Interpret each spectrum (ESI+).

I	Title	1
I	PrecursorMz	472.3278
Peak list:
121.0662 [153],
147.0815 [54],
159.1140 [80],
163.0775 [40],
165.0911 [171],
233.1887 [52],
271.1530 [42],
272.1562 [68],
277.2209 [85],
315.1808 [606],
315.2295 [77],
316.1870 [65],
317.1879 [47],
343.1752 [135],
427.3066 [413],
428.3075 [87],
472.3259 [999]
Precursor loses CH3NO to 427.3066. Likely formula C25H42O7 ([M+NH4]+, ion C25H46NO7+). Observed at 405 s.
Ranked candidates for C25H42O7 [M+NH4]+: CC(C)(C)CC(C)(C)c1ccc(OCCOCCOCCOCCOCCOC=O)cc1 (in silico) (0.19) | CCCCCCCCOCCOCCOCCOCCOCCOc1ccc(C=O)cc1 (0.03) | not listed (0.78)

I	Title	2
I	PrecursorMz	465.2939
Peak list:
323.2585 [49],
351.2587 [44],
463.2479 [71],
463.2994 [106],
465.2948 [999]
Ion formula probably C23H42N2NaO6+. This ion alone may not settle the call. Observed at 406 s.

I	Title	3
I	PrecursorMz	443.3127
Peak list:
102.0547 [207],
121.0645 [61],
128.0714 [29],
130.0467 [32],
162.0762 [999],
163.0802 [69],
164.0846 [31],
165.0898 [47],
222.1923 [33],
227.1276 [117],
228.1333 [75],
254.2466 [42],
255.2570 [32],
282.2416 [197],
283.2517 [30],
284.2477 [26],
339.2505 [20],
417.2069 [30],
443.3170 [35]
Ion formula probably C23H43N2O6+. Class: Carboxylic acids and derivatives. Observed at 408 s.

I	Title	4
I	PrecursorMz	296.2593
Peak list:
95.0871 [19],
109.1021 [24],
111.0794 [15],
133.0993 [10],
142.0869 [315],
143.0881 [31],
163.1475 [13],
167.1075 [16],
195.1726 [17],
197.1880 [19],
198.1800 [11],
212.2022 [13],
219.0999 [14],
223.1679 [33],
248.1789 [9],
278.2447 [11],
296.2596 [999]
Ion formula probably C18H34NO2+. Observed at 419 s.

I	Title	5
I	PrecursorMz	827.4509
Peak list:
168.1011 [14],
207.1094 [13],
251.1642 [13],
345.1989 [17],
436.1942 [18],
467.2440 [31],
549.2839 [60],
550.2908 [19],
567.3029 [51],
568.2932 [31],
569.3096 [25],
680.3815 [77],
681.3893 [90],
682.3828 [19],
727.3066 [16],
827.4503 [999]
Precursor loses C6H10O4 to 681.3893. Ion formula probably C42H68KN4O10+. This ion alone may not settle the call. Observed at 436 s.

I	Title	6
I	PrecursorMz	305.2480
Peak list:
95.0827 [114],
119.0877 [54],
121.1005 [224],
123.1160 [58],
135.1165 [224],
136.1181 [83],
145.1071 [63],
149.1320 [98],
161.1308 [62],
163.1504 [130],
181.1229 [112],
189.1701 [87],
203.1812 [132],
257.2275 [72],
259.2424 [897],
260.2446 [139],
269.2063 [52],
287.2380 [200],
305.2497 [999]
Precursor loses H2O to 287.2380, CH2O2 to 259.2424. Likely formula C20H32O2 ([M+H]+, ion C20H33O2+). Observed at 450 s.
Ranked candidates for C20H32O2 [M+H]+: 8-Abietenic acid, CC(C)C1CCC2=C(CCC3C(C)(C(=O)O)CCCC23C)C1 (0.15) | Copalic acid, C=C1CCC2C(C)(C)CCCC2(C)C1CCC(C)=CC(=O)O (0.10) | Dihydroisopimaric acid, CCC1(C)CCC2C(=CCC3C(C)(C(=O)O)CCCC23C)C1 (0.04) | not listed (0.71)

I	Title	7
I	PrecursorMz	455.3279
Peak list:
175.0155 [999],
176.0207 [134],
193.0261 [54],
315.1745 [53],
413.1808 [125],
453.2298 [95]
Ion formula probably C26H48O4P+. Observed at 632 s.
Ranked candidates for C26H47O4P [M+H]+: bis(8-methylnonyl) phenyl phosphate, CC(C)CCCCCCCOP(=O)(OCCCCCCCC(C)C)Oc1ccccc1 (0.15) | didecyl phenyl phosphate, CCCCCCCCCCOP(=O)(OCCCCCCCCCC)Oc1ccccc1 (0.08) | not listed (0.77)

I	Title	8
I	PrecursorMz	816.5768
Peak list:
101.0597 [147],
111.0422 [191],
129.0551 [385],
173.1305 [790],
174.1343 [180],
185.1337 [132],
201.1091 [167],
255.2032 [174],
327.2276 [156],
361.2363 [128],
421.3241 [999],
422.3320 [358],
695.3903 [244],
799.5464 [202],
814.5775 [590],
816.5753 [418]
Precursor loses NH3 to 799.5464. By mass alone: 129.0551 C6H9O3+. Formula: undetermined. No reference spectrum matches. Observed at 653 s.

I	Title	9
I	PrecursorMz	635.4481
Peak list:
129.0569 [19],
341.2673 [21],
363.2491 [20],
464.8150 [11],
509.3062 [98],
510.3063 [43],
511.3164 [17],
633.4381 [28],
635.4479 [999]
Likely formula C35H64O8 ([M+Na]+, ion C35H64NaO8+). Class: Fatty Acyls. This scan alone may not settle the call. Observed at 730 s.

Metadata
Organism: Cyanobacteria
Instrument: maXis
Study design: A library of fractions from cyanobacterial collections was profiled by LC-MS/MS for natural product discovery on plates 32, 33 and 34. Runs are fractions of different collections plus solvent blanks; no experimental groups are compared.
Project: Cyanobacteria Plate 32 33 34
Keywords: cyanobacterial extracts
